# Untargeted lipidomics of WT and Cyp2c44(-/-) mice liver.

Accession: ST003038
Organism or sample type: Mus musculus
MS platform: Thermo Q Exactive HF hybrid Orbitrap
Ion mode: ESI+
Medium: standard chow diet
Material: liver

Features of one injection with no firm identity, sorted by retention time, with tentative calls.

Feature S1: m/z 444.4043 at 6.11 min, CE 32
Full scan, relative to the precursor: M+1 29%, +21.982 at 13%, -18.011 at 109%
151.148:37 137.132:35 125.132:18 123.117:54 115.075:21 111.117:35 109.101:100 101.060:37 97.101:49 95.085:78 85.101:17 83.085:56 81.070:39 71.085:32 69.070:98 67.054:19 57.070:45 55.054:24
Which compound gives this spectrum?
Likely formula C26H50O4 ([M+NH4]+, ion C26H54NO4+).
Peak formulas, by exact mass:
  151.148 C11H19+
  137.132 C10H17+
  125.132 C9H17+
  115.075 C6H11O2+
  111.117 C8H15+
  109.101 C8H13+
  101.060 C5H9O2+
  97.101 C7H13+
  95.085 C7H11+
  85.101 C6H13+
  83.085 C6H11+
  81.070 C6H9+
  71.085 C5H11+
  69.070 C5H9+
  67.054 C5H7+
  57.070 C4H9+
  55.054 C4H7+

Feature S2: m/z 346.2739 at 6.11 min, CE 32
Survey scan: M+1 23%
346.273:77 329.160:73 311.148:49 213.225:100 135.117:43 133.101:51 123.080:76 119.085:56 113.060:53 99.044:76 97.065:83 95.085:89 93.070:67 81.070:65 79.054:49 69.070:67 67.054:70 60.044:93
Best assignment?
The ion is C22H36NO2+. This scan alone may not settle the call.
Peak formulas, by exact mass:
  346.273 precursor
  135.117 C10H15+
  133.101 C10H13+
  119.085 C9H11+
  113.060 C6H9O2+
  99.044 C5H7O2+
  97.065 C6H9O+
  95.085 C7H11+
  93.070 C7H9+
  81.070 C6H9+
  79.054 C6H7+
  69.070 C5H9+
  67.054 C5H7+
  60.044 C2H6NO+

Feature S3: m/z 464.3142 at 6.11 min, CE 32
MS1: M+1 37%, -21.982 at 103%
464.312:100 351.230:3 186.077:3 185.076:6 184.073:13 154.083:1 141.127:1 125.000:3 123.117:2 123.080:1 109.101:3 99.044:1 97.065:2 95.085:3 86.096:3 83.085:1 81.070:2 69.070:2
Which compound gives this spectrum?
[M+H]+ of LPE O-18:2, C23H46NO6P. This scan alone may not settle the call.
Peak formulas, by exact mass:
  464.312 precursor
  351.230 C17H36O5P+
  184.073 C5H15NO4P+
  141.127 C9H17O+
  125.000 C2H6O4P+
  109.101 C8H13+
  99.044 C5H7O2+
  97.065 C6H9O+
  95.085 C7H11+
  86.096 C5H12N+
  83.085 C6H11+
  81.070 C6H9+
  69.070 C5H9+

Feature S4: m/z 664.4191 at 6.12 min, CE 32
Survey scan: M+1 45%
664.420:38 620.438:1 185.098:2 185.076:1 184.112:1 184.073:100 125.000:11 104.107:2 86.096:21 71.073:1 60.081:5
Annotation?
Ion formula probably C33H63NO10P+.
Peak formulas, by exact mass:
  664.420 precursor
  184.073 C5H15NO4P+
  125.000 C2H6O4P+
  86.096 C5H12N+
  60.081 C3H10N+

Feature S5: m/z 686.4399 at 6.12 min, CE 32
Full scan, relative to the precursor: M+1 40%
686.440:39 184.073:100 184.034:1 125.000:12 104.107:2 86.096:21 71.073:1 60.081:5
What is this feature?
Ion formula probably C36H65NO9P+. Likely class: Glycerophospholipids.
Peak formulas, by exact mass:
  686.440 precursor
  184.073 C5H15NO4P+
  125.000 C2H6O4P+
  86.096 C5H12N+
  60.081 C3H10N+

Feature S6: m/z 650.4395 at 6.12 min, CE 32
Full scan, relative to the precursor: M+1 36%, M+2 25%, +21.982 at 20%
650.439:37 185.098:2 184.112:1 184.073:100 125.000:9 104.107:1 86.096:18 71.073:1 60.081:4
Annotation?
Likely the lipid PC 25:1;O (C33H65NO9P, [M]+).
Peak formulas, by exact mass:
  650.439 precursor
  184.073 C5H15NO4P+
  125.000 C2H6O4P+
  86.096 C5H12N+
  60.081 C3H10N+

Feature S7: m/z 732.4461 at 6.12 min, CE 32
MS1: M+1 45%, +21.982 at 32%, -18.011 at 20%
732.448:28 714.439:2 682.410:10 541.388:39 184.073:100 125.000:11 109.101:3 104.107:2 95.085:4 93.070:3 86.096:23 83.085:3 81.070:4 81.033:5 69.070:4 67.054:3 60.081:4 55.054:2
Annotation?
Ranked ion formulas (unconfirmed): C44H62NO8+ 0.60. The first would be C44H61NO8 as [M+H]+. Assuming C44H62NO8+: peaks explained: 682.410 C43H56NO6+, 541.388 C34H53O5+, 86.096 C5H12N+, 81.033 C5H5O+, 60.081 C3H10N+. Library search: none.

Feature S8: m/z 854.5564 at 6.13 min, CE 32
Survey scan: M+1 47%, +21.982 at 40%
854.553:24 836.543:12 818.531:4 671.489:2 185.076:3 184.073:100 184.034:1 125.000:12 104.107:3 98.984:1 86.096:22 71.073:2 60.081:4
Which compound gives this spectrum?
A weak lead: PC 38:6;O3, C46H80NO11P, [M+H]+.
Peak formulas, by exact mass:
  854.553 precursor
  836.543 C46H79NO10P+
  818.531 C46H77NO9P+
  184.073 C5H15NO4P+
  125.000 C2H6O4P+
  86.096 C5H12N+
  60.081 C3H10N+

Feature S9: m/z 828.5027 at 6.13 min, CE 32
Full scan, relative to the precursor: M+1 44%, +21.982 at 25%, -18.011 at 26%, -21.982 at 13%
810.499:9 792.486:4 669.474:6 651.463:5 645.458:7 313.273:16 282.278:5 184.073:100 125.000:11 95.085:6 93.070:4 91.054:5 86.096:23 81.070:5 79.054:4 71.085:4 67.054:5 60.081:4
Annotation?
Low-mass fragments fit 95.085 C7H11+, 86.096 C5H12N+, 81.070 C6H9+. No formula scored well. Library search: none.

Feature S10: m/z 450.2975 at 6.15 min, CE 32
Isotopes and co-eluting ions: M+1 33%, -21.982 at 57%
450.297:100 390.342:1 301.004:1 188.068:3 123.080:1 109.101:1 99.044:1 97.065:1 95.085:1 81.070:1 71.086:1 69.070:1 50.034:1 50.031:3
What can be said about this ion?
Ion formula probably C22H45NO6P+. This ion alone may not settle the call.
Peak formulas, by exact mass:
  450.297 precursor
  188.068 C4H15NO5P+
  109.101 C8H13+
  99.044 C5H7O2+
  97.065 C6H9O+
  95.085 C7H11+
  81.070 C6H9+
  71.086 C5H11+
  69.070 C5H9+

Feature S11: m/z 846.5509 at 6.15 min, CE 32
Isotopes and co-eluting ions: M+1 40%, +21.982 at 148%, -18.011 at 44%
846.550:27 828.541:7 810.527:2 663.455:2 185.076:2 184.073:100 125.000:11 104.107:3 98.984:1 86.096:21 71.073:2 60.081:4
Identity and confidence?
A weak lead: PC 36:4;O4, C44H80NO12P, [M+H]+.
Peak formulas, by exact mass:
  846.550 precursor
  828.541 C44H79NO11P+
  184.073 C5H15NO4P+
  125.000 C2H6O4P+
  86.096 C5H12N+
  60.081 C3H10N+

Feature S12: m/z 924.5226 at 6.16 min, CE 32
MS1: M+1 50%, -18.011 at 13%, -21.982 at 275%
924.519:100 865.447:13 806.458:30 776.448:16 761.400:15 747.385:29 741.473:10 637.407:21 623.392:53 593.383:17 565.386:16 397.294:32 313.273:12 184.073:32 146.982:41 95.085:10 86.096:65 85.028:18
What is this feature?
Neutral losses: C3H9N to 865.447. Low-mass fragments fit 95.085 C7H11+, 86.096 C5H12N+, 85.028 C4H5O2+. No formula scored well. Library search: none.

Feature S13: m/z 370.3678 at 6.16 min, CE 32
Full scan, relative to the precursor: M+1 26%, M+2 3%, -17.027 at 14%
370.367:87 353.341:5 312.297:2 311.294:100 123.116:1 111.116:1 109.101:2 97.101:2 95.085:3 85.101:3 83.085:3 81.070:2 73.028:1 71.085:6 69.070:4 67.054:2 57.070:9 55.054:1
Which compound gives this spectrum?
[M]+ of C23H48NO2; probably Choline stearate, CCCCCCCCCCCCCCCCCC(=O)OCC[N+](C)(C)C or a near isomer. Likely class: Organonitrogen compounds.
Candidates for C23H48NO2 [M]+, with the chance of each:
  Choline stearate, CCCCCCCCCCCCCCCCCC(=O)OCC[N+](C)(C)C (0.78)
  not listed (0.22)
Peak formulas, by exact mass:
  370.367 precursor
  353.341 C23H45O2+
  311.294 C20H39O2+
  71.085 C5H11+
  57.070 C4H9+

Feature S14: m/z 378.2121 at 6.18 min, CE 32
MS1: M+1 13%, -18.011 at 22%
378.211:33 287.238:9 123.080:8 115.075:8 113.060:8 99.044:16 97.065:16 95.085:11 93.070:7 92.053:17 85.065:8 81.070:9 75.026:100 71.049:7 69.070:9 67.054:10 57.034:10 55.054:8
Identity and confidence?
Ion formula probably C17H32NO8+. This scan alone may not settle the call. Much of the strong signal is not assigned to this ion.

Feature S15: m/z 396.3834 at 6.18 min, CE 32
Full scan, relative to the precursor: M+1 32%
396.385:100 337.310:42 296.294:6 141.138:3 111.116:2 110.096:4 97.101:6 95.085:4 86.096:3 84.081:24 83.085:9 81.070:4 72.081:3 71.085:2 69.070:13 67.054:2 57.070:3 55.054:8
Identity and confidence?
Likely formula C25H50NO2 ([M]+, ion C25H50NO2+).
Peak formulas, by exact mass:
  396.385 precursor
  337.310 C22H41O2+
  296.294 C19H38NO+
  111.116 C8H15+
  110.096 C7H12N+
  97.101 C7H13+
  95.085 C7H11+
  86.096 C5H12N+
  84.081 C5H10N+
  83.085 C6H11+
  81.070 C6H9+
  72.081 C4H10N+
  71.085 C5H11+
  69.070 C5H9+
  67.054 C5H7+
  57.070 C4H9+
  55.054 C4H7+

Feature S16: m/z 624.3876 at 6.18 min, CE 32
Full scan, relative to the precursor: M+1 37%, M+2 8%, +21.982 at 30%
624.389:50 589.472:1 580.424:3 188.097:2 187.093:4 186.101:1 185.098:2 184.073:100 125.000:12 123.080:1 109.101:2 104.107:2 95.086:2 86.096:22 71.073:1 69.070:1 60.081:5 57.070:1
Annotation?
A weak lead: PC 22:1;O2, C30H58NO10P, [M+H]+.
Peak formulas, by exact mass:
  624.389 precursor
  184.073 C5H15NO4P+
  125.000 C2H6O4P+
  86.096 C5H12N+
  60.081 C3H10N+

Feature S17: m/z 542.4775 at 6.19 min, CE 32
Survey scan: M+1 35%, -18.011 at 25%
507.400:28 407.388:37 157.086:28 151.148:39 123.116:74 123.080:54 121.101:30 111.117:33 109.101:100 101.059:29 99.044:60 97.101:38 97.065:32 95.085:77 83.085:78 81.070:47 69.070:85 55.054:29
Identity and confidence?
Ion formula probably C32H64NO5+. This spectrum alone may not be enough to confirm it.
Peak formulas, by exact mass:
  407.388 C27H51O2+
  157.086 C8H13O3+
  151.148 C11H19+
  111.117 C8H15+
  109.101 C8H13+
  101.059 C5H9O2+
  99.044 C5H7O2+
  97.101 C7H13+
  97.065 C6H9O+
  95.085 C7H11+
  83.085 C6H11+
  81.070 C6H9+
  69.070 C5H9+
  55.054 C4H7+

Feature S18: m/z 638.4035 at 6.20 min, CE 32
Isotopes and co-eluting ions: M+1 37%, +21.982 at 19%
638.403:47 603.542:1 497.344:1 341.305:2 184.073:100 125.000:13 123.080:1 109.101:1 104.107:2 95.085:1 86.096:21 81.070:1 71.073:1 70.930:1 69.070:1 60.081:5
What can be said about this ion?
A weak lead: PC 23:1;O2, C31H60NO10P, [M+H]+.
Peak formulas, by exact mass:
  638.403 precursor
  184.073 C5H15NO4P+
  125.000 C2H6O4P+
  86.096 C5H12N+
  60.081 C3H10N+

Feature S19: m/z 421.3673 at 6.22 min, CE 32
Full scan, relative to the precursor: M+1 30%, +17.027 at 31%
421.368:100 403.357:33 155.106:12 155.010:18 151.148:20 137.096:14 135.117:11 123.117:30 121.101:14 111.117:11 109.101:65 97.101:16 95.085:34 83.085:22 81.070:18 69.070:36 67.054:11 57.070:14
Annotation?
Neutral losses: H2O to 403.357. Low-mass fragments fit 151.148 C11H19+, 135.117 C10H15+, 111.117 C8H15+, 109.101 C8H13+, 97.101 C7H13+, 95.085 C7H11+, 83.085 C6H11+, 81.070 C6H9+, 69.070 C5H9+, 67.054 C5H7+, 57.070 C4H9+. No formula scored well. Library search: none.

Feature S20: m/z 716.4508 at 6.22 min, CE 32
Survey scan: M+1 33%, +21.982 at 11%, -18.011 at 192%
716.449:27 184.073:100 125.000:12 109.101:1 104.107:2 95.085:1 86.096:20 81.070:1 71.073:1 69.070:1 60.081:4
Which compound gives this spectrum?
Low-mass fragments fit 86.096 C5H12N+. Ranked ion formulas (unconfirmed): C37H67NO10P+ 0.39. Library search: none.

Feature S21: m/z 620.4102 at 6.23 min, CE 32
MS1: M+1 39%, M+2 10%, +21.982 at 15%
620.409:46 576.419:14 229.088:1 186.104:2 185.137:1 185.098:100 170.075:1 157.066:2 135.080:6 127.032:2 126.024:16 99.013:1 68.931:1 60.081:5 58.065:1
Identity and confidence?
Neutral losses: CO2 to 576.419. Low-mass fragments fit 60.081 C3H10N+. No formula scored well. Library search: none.

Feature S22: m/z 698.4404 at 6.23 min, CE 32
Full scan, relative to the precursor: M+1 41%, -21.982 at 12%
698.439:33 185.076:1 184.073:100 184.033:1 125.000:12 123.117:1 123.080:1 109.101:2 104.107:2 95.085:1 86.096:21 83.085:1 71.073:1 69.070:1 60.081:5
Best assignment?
Ion formula probably C35H66NNaO9P+. This ion alone may not settle the call.
Peak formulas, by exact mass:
  698.439 precursor
  86.096 C5H12N+
  60.081 C3H10N+

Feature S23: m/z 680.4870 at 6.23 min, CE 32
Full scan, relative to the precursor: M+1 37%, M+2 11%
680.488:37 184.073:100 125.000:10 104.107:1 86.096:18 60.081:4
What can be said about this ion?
Ion formula probably C35H71NO9P+. Likely class: Glycerophospholipids.
Peak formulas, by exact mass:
  680.488 precursor
  184.073 C5H15NO4P+
  125.000 C2H6O4P+
  86.096 C5H12N+

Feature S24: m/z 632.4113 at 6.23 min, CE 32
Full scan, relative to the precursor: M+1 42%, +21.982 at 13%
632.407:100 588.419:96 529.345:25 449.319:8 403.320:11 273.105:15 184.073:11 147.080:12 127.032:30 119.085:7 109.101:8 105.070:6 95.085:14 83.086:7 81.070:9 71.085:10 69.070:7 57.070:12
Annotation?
Neutral losses: CO2 to 588.419. Low-mass fragments fit 119.085 C9H11+, 109.101 C8H13+, 105.070 C8H9+, 95.085 C7H11+, 83.086 C6H11+, 81.070 C6H9+, 71.085 C5H11+, 69.070 C5H9+, 57.070 C4H9+. No formula scored well. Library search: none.

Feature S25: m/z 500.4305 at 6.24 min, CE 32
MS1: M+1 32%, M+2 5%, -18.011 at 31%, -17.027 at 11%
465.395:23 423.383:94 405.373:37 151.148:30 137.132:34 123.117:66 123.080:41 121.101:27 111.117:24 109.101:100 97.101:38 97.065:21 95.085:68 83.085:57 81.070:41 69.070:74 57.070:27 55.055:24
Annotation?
Ranked ion formulas (unconfirmed): C29H58NO5+ 0.88. The first would be C29H54O5 as [M+NH4]+. Assuming C29H58NO5+: peaks explained: 465.395 C29H53O4+, 423.383 C27H51O3+, 405.373 C27H49O2+, 151.148 C11H19+, 137.132 C10H17+, 111.117 C8H15+, 109.101 C8H13+, 97.101 C7H13+, 97.065 C6H9O+, 95.085 C7H11+, 83.085 C6H11+, 81.070 C6H9+, 69.070 C5H9+, 57.070 C4H9+, 55.055 C4H7+. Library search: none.
